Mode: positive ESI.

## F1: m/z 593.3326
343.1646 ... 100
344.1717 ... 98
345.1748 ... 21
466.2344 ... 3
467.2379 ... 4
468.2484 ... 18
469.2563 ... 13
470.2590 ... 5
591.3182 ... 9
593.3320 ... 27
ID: Ion C33H45N4O6+, likely [M+H]+ of C33H44N4O6; structure open. Confidence 0.88. tR 4.1 min.
Possible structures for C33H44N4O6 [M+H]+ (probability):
  CCC1=C(C)C(=O)NC1CC1=NC(=Cc2[nH]c(CC3NC(=O)C(CC)C3C)c(C)c2CCC(=O)O)C(CCC(=O)O)=C1C (in silico) 0.12
  CCC=C(C)C(Cc1[nH]c(C=C2N=C(CC3NC(=O)C(C)=C3CC)C(C)=C2CCC(=O)O)c(CCC(=O)O)c1C)NC=O 0.04
  something else 0.84
Peak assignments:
  m/z 343.1646 C19H23N2O4+
  m/z 344.1717 C19H24N2O4+•
  m/z 468.2484 C26H34N3O5+
  m/z 469.2563 C28H37O6+
  m/z 593.3320 precursor

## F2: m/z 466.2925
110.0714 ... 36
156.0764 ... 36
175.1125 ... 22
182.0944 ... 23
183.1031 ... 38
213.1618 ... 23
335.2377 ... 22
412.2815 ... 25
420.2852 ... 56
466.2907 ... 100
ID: Losses from the precursor: CH2O2 to 420.2852. Small ions: 156.0764 C6H10N3O2+, 110.0714 C5H8N3+. tR 4.2 min.

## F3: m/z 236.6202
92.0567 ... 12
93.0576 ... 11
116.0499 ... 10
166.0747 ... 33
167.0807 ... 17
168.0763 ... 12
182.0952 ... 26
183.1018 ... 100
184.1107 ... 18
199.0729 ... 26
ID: No confident match or formula. tR 4.3 min.

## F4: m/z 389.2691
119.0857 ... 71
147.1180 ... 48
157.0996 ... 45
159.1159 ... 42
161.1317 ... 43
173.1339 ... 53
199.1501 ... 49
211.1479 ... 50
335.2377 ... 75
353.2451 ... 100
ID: The ion is C24H37O4+. tR 4.3 min.

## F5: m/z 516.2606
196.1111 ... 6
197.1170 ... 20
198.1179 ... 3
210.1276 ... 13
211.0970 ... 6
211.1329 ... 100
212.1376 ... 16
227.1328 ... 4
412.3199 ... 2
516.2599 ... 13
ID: Best ion formula, uncertain: C28H38NO8+. A better scan would help confirm this. Confidence 0.56. tR 4.3 min.
Peak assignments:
  m/z 196.1111 C14H14N+
  m/z 197.1170 C11H17O3+
  m/z 210.1276 C15H16N+
  m/z 211.1329 C12H19O3+
  m/z 516.2599 precursor

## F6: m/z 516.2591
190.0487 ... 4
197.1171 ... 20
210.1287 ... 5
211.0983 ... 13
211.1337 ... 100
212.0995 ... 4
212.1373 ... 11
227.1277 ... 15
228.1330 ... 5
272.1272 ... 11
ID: Best ion formula, uncertain: C28H38NO8+. A better scan would help confirm this. tR 4.4 min.

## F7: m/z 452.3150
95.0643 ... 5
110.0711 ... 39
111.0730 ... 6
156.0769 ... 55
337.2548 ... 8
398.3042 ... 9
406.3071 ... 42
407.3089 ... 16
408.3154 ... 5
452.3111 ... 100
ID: Small ions: 110.0711 C5H8N3+. tR 4.4 min.

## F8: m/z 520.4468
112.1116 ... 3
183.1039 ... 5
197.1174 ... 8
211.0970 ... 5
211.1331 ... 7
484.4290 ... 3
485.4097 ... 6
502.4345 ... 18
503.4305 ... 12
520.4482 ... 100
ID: Best ion formula, uncertain: C31H58N3O3+. Confidence 0.52. tR 4.5 min.
Possible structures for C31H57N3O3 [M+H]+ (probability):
  CC(CCC(=O)O)C1CCC2C3C(O)CC4CC(NCCCNCCCCN)CCC4(C)C3CCC12C 0.08
  COC(=O)CCC(C)C1CCC2C3C(O)CC4CC(NCCCNCCCN)CCC4(C)C3CCC12C 0.05
  something else 0.87
Peak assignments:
  m/z 112.1116 C7H14N+
  m/z 183.1039 C13H13N+•
  m/z 197.1174 C11H17O3+
  m/z 211.1331 C12H19O3+
  m/z 485.4097 C31H53N2O2+
  m/z 502.4345 C31H56N3O2+
  m/z 520.4482 precursor

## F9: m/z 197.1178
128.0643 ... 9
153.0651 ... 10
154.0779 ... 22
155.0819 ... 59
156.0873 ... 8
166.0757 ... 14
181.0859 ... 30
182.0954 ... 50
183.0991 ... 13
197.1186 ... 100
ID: Losses from the precursor: CH5N to 166.0757. tR 4.5 min.

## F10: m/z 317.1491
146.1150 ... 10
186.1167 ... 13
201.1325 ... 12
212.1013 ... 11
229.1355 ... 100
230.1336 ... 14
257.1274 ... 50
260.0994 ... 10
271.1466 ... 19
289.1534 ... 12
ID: Ion C17H21N2O4+, likely [M+H]+ of C17H20N2O4; structure open. tR 4.6 min.

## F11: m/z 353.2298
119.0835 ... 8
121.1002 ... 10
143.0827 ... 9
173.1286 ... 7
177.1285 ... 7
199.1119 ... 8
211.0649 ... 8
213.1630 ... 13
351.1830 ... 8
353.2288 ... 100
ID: Best ion formula, uncertain: C18H34NaO5+. A better scan would help confirm this. tR 4.7 min.

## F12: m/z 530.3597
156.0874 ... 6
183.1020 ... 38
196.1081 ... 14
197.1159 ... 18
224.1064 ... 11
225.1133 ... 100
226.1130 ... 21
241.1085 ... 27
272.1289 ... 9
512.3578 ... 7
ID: [M+H]+ of C30H47N3O5; a weak lead is His-CDCA, CC(CCC(=O)NC(Cc1cnc[nH]1)C(=O)O)C1CCC2C3C(O)CC4CC(O)CCC4(C)C3CCC12C or something close to it. A better scan would help confirm this. Confidence 0.54. tR 4.8 min.
Peak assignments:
  m/z 183.1020 C10H15O3+
  m/z 196.1081 C9H14N3O2+
  m/z 197.1159 C11H17O3+
  m/z 224.1064 C15H14NO+
  m/z 225.1133 C15H15NO+•
  m/z 241.1085 C15H15NO2+•

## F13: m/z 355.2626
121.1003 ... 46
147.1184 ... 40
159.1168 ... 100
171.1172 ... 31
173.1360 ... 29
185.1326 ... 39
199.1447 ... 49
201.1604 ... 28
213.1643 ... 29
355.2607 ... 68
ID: The ion is C24H35O2+. Possibly formed in the source. tR 4.8 min.

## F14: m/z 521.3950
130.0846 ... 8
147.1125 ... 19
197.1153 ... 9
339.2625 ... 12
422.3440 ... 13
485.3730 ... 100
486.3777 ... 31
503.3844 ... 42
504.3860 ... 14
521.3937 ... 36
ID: Best ion formula, uncertain: C30H53N2O5+. A better scan would help confirm this. Confidence 0.89. tR 4.9 min.
Possible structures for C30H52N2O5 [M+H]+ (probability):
  Lys-CDCA, CC(CCC(=O)NC(CCCCN)C(=O)O)C1CCC2C3C(O)CC4CC(O)CCC4(C)C3CCC12C 0.05
  CCCNC(=O)CCNC(=O)CCC(C)C1CCC2C3C(O)CC4CC(O)CCC4(C)C3CC(O)C12C 0.05
  CC(CCC(=O)NCCCCCC(=O)NO)C1CCC2C3C(O)CC4CC(O)CCC4(C)C3CCC12C 0.04
  CC(CCC(=O)NCCCCC(N)C(=O)O)C1CCC2C3CC(O)C4CC(O)CCC4(C)C3CCC12C (in silico) 0.04
  something else 0.82
Peak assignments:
  m/z 147.1125 C6H15N2O2+
  m/z 339.2625 C19H35N2O3+
  m/z 485.3730 C30H49N2O3+
  m/z 503.3844 C30H51N2O4+
  m/z 521.3937 precursor

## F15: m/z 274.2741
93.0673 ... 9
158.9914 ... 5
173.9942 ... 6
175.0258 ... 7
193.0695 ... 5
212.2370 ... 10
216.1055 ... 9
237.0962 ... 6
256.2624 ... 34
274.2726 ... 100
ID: The ion is C16H36NO2+. tR 5.2 min.

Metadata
Organism or sample type: Mus musculus
Instrument: impact
Health: healthy
Extract: methanol-water (1:1)
Material: caecum tissue
Method: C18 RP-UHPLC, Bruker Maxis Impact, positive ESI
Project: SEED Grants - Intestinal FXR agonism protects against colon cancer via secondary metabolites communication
